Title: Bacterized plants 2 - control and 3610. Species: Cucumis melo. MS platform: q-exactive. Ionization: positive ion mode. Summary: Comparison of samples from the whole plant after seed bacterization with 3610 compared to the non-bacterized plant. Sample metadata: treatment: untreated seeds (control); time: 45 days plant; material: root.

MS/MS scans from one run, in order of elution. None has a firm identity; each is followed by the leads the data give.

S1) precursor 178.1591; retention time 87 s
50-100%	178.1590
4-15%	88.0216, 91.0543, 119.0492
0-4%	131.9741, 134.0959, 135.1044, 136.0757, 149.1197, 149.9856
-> Best ion formula, uncertain: C12H20N+. The call may need more than this one scan.

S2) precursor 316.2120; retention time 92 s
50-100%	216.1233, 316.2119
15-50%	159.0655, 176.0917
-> Tentatively COC(=O)CCC(=O)OCCN1C(C)(C)CC(O)CC1(C)C (C16H29NO5, [M+H]+). Confidence 0.66.
Assigned peaks: 159.0655 = C7H11O4+ loss of C9H19NO | 176.0917 = C7H14NO4+ loss of C9H16O | 216.1233 = C10H18NO4+ loss of C6H12O | 316.2119 = precursor
Chance of each structure for C16H29NO5 [M+H]+: COC(=O)CCC(=O)OCCN1C(C)(C)CC(O)CC1(C)C (0.66) | C=C(CC(=O)OC)OOCCN1C(C)(C)CC(O)CC1(C)C (0.06) | COC(=O)CCC(=O)OCCN1C(C)(C)CCC(O)C1(C)C (0.03) | none of these (0.25)

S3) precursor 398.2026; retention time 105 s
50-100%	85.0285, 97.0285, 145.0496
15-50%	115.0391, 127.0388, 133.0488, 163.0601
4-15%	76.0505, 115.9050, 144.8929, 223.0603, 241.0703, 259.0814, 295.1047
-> Tentatively C=C(C)CCOC1OC(COC2OCC(O)C(O)C2O)C(O)C(O)C1O or a related isomer (C16H28O10, [M+NH4]+). Confidence 0.52.
Assigned peaks: 85.0285 = C4H5O2+ | 97.0285 = C5H5O2+ | 115.0391 = C5H7O3+ | 127.0388 = C6H7O3+ | 133.0488 = C5H9O4+ | 145.0496 = C6H9O4+ | 163.0601 = C6H11O5+
Chance of each structure for C16H28O10 [M+NH4]+: C=C(C)CCOC1OC(COC2OCC(O)C(O)C2O)C(O)C(O)C1O (0.08) | C=C(C)CCOC1OC(COC2OC(CO)C(O)C2O)C(O)C(O)C1O (0.05) | CCC=CCOC1OC(COC2OCC(O)C(O)C2O)C(O)C(O)C1O (0.05) | none of these (0.82)

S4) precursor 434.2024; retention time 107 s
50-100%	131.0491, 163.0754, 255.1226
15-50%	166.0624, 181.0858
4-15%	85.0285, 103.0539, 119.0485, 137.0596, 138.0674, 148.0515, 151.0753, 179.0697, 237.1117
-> Tentatively COc1cc(C=CCO)ccc1OC(CO)COC1OC(CO)C(O)C(O)C1O or a related isomer (C19H28O10, [M+NH4]+). Confidence 0.52.
Assigned peaks: 85.0285 = C4H5O2+ | 103.0539 = C8H7+ | 119.0485 = C8H7O+ | 131.0491 = C9H7O+ | 137.0596 = C8H9O2+ | 151.0753 = C9H11O2+ | 163.0754 = C10H11O2+ | 166.0624 = C9H10O3+• | 179.0697 = C10H11O3+ | 181.0858 = C10H13O3+ | 237.1117 = C13H17O4+ loss of C6H15NO6 | 255.1226 = C13H19O5+ loss of C6H13NO5
Chance of each structure for C19H28O10 [M+NH4]+: COc1cc(C=CCO)ccc1OC(CO)COC1OC(CO)C(O)C(O)C1O (0.28) | COc1cc(C=CCOC(CO)COC2OC(CO)C(O)C(O)C2O)ccc1O (0.13) | none of these (0.59)

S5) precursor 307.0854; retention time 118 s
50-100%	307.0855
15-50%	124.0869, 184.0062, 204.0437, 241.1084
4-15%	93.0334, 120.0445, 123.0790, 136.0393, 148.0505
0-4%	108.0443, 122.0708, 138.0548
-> Likely Cc1cc(C)nc(NS(=O)(=O)c2ccc(NC=O)cc2)n1 (C13H14N4O3S, [M+H]+). Class: Benzene and substituted derivatives. Confidence 0.73.
Assigned peaks: 93.0334 = C6H5O+ | 108.0443 = C6H6NO+ loss of C7H9N3O2S | 120.0445 = C7H6NO+ (piece *c1ccc(NC=O)cc1) | 122.0708 = C6H8N3+ (piece *Nc1nc(C)cc(C)n1) | 123.0790 = C6H9N3+• | 124.0869 = C6H10N3+ (piece *Nc1nc(C)cc(C)n1) | 136.0393 = C7H6NO2+ loss of C6H9N3OS | 138.0548 = C7H8NO2+ loss of C6H7N3OS | 148.0505 = C7H6N3O+ loss of C6H9NO2S | 184.0062 = C7H6NO3S+ (piece *S(=O)(=O)c1ccc(NC=O)cc1) | 204.0437 = C6H10N3O3S+ loss of C7H5N | 241.1084 = C13H13N4O+ loss of H2O2S | 307.0855 = precursor
Chance of each structure for C13H14N4O3S [M+H]+: Cc1cc(C)nc(NS(=O)(=O)c2ccc(NC=O)cc2)n1 (0.73) | none of these (0.27)

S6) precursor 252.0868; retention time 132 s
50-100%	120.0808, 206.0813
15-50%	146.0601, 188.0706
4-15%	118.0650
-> Likely n-carboxyacetyl-d-phenylalanine, O=C(O)CC(=O)NC(Cc1ccccc1)C(=O)O (C12H13NO5, [M+H]+). Confidence 0.75.
Assigned peaks: 118.0650 = C8H8N+ loss of C4H6O5 | 120.0808 = C8H10N+ phenylalanine immonium | 146.0601 = C9H8NO+ loss of C3H6O4 | 188.0706 = C11H10NO2+ loss of CH2O2 + H2O | 206.0813 = C11H12NO3+ loss of CH2O2
Chance of each structure for C12H13NO5 [M+H]+: n-carboxyacetyl-d-phenylalanine, O=C(O)CC(=O)NC(Cc1ccccc1)C(=O)O (0.75) | none of these (0.25)

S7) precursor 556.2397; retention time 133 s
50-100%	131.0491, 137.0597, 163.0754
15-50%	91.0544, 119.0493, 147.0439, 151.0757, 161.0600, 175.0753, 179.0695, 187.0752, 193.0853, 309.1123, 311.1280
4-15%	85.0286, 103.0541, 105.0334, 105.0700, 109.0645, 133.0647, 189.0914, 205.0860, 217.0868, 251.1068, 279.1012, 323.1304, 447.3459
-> Tentatively COc1cc(C(OC2OC(CO)C(O)C(O)C2O)C(CO)Oc2ccc(C=CCO)cc2OC)ccc1O or a related isomer (C26H34O12, [M+NH4]+). Confidence 0.53.
Assigned peaks: 85.0286 = C4H5O2+ | 91.0544 = C7H7+ | 103.0541 = C8H7+ | 105.0334 = C7H5O+ | 105.0700 = C8H9+ | 109.0645 = C7H9O+ | 119.0493 = C8H7O+ | 131.0491 = C9H7O+ | 133.0647 = C9H9O+ | 137.0597 = C8H9O2+ | 147.0439 = C9H7O2+ | 151.0757 = C9H11O2+ | 161.0600 = C10H9O2+ | 163.0754 = C10H11O2+ | 175.0753 = C11H11O2+ | 179.0695 = C10H11O3+ | 187.0752 = C12H11O2+ | 189.0914 = C12H13O2+ | 193.0853 = C11H13O3+ | 205.0860 = C12H13O3+ | 217.0868 = C13H13O3+ | 251.1068 = C17H15O2+ | 279.1012 = C18H15O3+
Chance of each structure for C26H34O12 [M+NH4]+: Citrusin A, COc1cc(C=CCO)ccc1OC(CO)C(O)c1ccc(OC2OC(CO)C(O)C(O)C2O)c(OC)c1 (0.30) | COc1ccc(C(OC2OC(CO)C(O)C(O)C2O)C(CO)Oc2ccc(C=CCO)cc2OC)cc1O (0.13) | COc1cc(C(OC2OC(CO)C(O)C(O)C2O)C(CO)Oc2ccc(C=CCO)cc2OC)ccc1O (0.11) | COc1cc(C(O)C(CO)Oc2ccc(C=CCOC3OC(CO)C(O)C(O)C3O)cc2OC)ccc1O (0.07) | COc1cc(C(O)C(COC2OC(CO)C(O)C(O)C2O)Oc2ccc(C=CCO)cc2OC)ccc1O (0.07) | none of these (0.32)

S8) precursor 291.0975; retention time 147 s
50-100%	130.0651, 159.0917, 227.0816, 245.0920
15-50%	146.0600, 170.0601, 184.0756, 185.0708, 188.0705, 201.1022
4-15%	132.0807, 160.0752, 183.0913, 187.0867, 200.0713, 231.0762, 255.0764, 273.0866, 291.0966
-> Tentatively Malonyltryptophan, O=C(O)CC(=O)NC(Cc1c[nH]c2ccccc12)C(=O)O (C14H14N2O5, [M+H]+). Class: Carboxylic acids and derivatives. Confidence 0.68.
Assigned peaks: 130.0651 = C9H8N+ loss of C5H7NO5 | 132.0807 = C9H10N+ loss of C5H5NO5 | 146.0600 = C9H8NO+ loss of C5H7NO4 | 159.0917 = C10H11N2+ loss of C4H4O5 | 160.0752 = C10H10NO+ loss of C4H5NO4 | 170.0601 = C11H8NO+ loss of C3H7NO4 | 183.0913 = C12H11N2+ loss of C2H4O5 | 184.0756 = C12H10NO+ loss of C2H5NO4 | 185.0708 = C11H9N2O+ loss of C3H6O4 | 187.0867 = C11H11N2O+ loss of C3H4O4 | 188.0705 = C11H10NO2+ loss of C3H5NO3 | 200.0713 = C12H10NO2+ loss of C2H5NO3 | 201.1022 = C12H13N2O+ loss of C2H2O4 | 227.0816 = C13H11N2O2+ loss of CH2O2 + H2O | 231.0762 = C12H11N2O3+ loss of C2H4O2 | 245.0920 = C13H13N2O3+ loss of CH2O2 | 255.0764 = C14H11N2O3+ loss of 2 H2O | 273.0866 = C14H13N2O4+ loss of H2O | 291.0966 = precursor
Chance of each structure for C14H14N2O5 [M+H]+: Malonyltryptophan, O=C(O)CC(=O)NC(Cc1c[nH]c2ccccc12)C(=O)O (0.68) | none of these (0.32)

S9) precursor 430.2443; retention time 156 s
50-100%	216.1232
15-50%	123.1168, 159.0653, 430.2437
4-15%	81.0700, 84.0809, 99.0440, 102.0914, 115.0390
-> Likely COC(=O)CCC(=O)OCCN1C(C)(C)CC(OC(=O)CCC(=O)OC)CC1(C)C (C21H35NO8, [M+H]+). Confidence 0.78.
Assigned peaks: 81.0700 = C6H9+ | 84.0809 = C5H10N+ tetrahydropyridinium (piperidine type) | 99.0440 = C5H7O2+ | 102.0914 = C5H12NO+ | 115.0390 = C5H7O3+ (piece *C(=O)CCC(=O)OC) | 123.1168 = C9H15+ | 159.0653 = C7H11O4+ (piece *CCOC(=O)CCC(=O)OC) | 216.1232 = C10H18NO4+ | 430.2437 = precursor
Chance of each structure for C21H35NO8 [M+H]+: COC(=O)CCC(=O)OCCN1C(C)(C)CC(OC(=O)CCC(=O)OC)CC1(C)C (0.78) | none of these (0.22)

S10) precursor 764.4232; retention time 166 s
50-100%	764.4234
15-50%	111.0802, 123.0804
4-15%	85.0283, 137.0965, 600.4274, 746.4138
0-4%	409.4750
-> Best ion formula, uncertain: C40H62NO13+. A better scan would help confirm this. Confidence 0.78.
Assigned peaks: 85.0283 = C4H5O2+ | 111.0802 = C7H11O+ | 123.0804 = C8H11O+ | 137.0965 = C9H13O+ | 600.4274 = C36H58NO6+ loss of C4H4O7 | 746.4138 = C40H60NO12+ loss of H2O | 764.4234 = precursor

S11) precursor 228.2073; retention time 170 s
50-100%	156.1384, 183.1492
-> Best ion formula, uncertain: C12H26N3O+. A better scan would help confirm this. Confidence 0.84.
Assigned peaks: 156.1384 = C9H18NO+ loss of C3H8N2 | 183.1492 = C10H19N2O+ loss of C2H7N

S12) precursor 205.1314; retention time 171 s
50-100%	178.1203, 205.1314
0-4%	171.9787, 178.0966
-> Likely formula C10H18N2O ([M+Na]+, ion C10H18N2NaO+). Confidence 0.70.
Assigned peaks: 178.1203 = C9H17NNaO+ loss of HCN | 205.1314 = precursor

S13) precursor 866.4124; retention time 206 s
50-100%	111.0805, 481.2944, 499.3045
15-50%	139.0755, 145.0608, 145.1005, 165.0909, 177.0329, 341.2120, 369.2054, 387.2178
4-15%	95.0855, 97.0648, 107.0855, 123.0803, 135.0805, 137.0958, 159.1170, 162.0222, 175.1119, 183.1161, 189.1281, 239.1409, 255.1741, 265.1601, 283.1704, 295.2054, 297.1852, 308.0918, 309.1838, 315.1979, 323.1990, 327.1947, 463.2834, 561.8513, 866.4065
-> Best ion formula, uncertain: C42H64N3O14S+. Confidence 0.61.
Assigned peaks: 95.0855 = C7H11+ | 97.0648 = C6H9O+ | 107.0855 = C8H11+ | 111.0805 = C7H11O+ | 123.0803 = C8H11O+ | 135.0805 = C9H11O+ | 137.0958 = C9H13O+ | 139.0755 = C8H11O2+ | 145.0608 = C5H9N2O3+ | 145.1005 = C11H13+ | 159.1170 = C12H15+ | 162.0222 = C5H8NO3S+ | 165.0909 = C10H13O2+ | 175.1119 = C12H15O+ | 183.1161 = C14H15+ | 189.1281 = C13H17O+ | 255.1741 = C18H23O+ | 265.1601 = C19H21O+ | 283.1704 = C19H23O2+ | 315.1979 = C17H31O3S+ | 866.4065 = precursor
Chance of each structure for C42H63N3O14S [M+H]+: CC(=O)OC(C)(C)C(CC(=O)C(C)(O)C1C(O)CC2(C)C3CC=C4C(CC(O)C(=O)C4(C)C)C3(C)C(=O)CC12C)SCC(NC(=O)CCC(N)C(=O)O)C(=O)NCC(=O)O (in silico) (0.15) | none of these (0.85)

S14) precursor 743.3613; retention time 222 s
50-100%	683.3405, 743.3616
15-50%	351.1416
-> Likely Cucurbitacin B 2-O-beta-D-glucoside, CC(=O)OC(C)(C)C=CC(=O)C(C)(O)C1C(O)CC2(C)C3CC=C4C(CC(OC5OC(CO)C(O)C(O)C5O)C(=O)C4(C)C)C3(C)C(=O)CC12C or a close isomer (C38H56O13, [M+Na]+). Confidence 0.87.
Assigned peaks: 351.1416 = C16H24NaO7+ | 683.3405 = C36H52NaO11+ loss of C2H4O2 | 743.3616 = precursor
Chance of each structure for C38H56O13 [M+Na]+: Cucurbitacin B 2-O-beta-D-glucoside, CC(=O)OC(C)(C)C=CC(=O)C(C)(O)C1C(O)CC2(C)C3CC=C4C(CC(OC5OC(CO)C(O)C(O)C5O)C(=O)C4(C)C)C3(C)C(=O)CC12C (0.49) | CC(=O)OC(C)(C)C=CC(=O)C(C)(O)C1C(OC2OC(CO)C(O)C(O)C2O)CC2(C)C3CC=C4C(CC(O)C(=O)C4(C)C)C3(C)C(=O)CC12C (0.05) | CC(=O)OC(C)(C)C=CC(=O)C(C)(O)C1C(O)CC2(C)C3CC=C4C(CC5OC6OC(CO)C(O)C(O)C6OC5(O)C4(C)C)C3(C)C(=O)CC12C (0.05) | none of these (0.41)

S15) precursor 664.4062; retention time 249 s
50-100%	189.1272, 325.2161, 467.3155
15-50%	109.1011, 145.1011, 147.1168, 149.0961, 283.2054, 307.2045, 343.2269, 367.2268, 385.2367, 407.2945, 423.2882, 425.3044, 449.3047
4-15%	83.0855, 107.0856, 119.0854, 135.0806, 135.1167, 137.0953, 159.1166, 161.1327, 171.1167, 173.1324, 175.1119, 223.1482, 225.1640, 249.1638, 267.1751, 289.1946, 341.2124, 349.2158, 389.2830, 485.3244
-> Likely formula C36H54O10 ([M+NH4]+, ion C36H58NO10+). Class: Steroids and steroid derivatives. Confidence 0.89.
Assigned peaks: 83.0855 = C6H11+ | 107.0856 = C8H11+ | 109.1011 = C8H13+ | 119.0854 = C9H11+ | 135.0806 = C9H11O+ | 135.1167 = C10H15+ | 137.0953 = C9H13O+ | 145.1011 = C11H13+ | 147.1168 = C11H15+ | 149.0961 = C10H13O+ | 159.1166 = C12H15+ | 161.1327 = C12H17+ | 171.1167 = C13H15+ | 173.1324 = C13H17+ | 175.1119 = C12H15O+ | 189.1272 = C13H17O+ | 223.1482 = C17H19+ | 225.1640 = C17H21+ | 249.1638 = C19H21+ | 267.1751 = C19H23O+ | 283.2054 = C20H27O+ | 289.1946 = C22H25+ | 307.2045 = C22H27O+ | 325.2161 = C22H29O2+ | 341.2124 = C22H29O3+ | 343.2269 = C22H31O3+ | 349.2158 = C24H29O2+ | 367.2268 = C24H31O3+ | 385.2367 = C24H33O4+ | 407.2945 = C28H39O2+ | 423.2882 = C28H39O3+ | 425.3044 = C28H41O3+ | 467.3155 = C30H43O4+ loss of C6H15NO6 | 485.3244 = C30H45O5+ loss of C6H13NO5
Chance of each structure for C36H54O10 [M+NH4]+: CC(C)=CC1CC(C)(O)C2C(CC3(C)C4CC=C5C(CC(OC6OC(CO)C(O)C(O)C6O)C(=O)C5(C)C)C4(C)C(=O)CC23C)O1 (in silico) (0.12) | none of these (0.88)

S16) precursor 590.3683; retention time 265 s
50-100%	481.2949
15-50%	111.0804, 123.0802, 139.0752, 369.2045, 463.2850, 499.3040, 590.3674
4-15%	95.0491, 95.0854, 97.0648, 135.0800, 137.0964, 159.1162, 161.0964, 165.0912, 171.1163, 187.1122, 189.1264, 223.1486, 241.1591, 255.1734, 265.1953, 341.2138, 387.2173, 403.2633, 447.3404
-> Tentatively CCC(=O)OC(C)(C)C=CC(=O)C(C)(O)C1C(O)CC2(C)C3CC=C4C(CC(O)C(=O)C4(C)C)C3(C)C(=O)CC12C (C33H48O8, [M+NH4]+). Confidence 0.60.
Assigned peaks: 95.0491 = C6H7O+ | 95.0854 = C7H11+ | 97.0648 = C6H9O+ | 111.0804 = C7H11O+ | 123.0802 = C8H11O+ | 135.0800 = C9H11O+ | 137.0964 = C9H13O+ | 139.0752 = C8H11O2+ | 159.1162 = C12H15+ | 161.0964 = C11H13O+ | 165.0912 = C10H13O2+ | 171.1163 = C13H15+ | 187.1122 = C13H15O+ | 189.1264 = C13H17O+ | 223.1486 = C17H19+ | 241.1591 = C17H21O+ | 255.1734 = C18H23O+ | 265.1953 = C20H25+ | 369.2045 = C23H29O4+ | 387.2173 = C23H31O5+ | 463.2850 = C30H39O4+ loss of C3H13NO4 | 481.2949 = C30H41O5+ loss of C3H11NO3 | 499.3040 = C30H43O6+ loss of C3H9NO2 | 590.3674 = precursor
Chance of each structure for C33H48O8 [M+NH4]+: CCC(=O)OC(C)(C)C=CC(=O)C(C)(O)C1C(O)CC2(C)C3CC=C4C(CC(O)C(=O)C4(C)C)C3(C)C(=O)CC12C (0.60) | none of these (0.40)
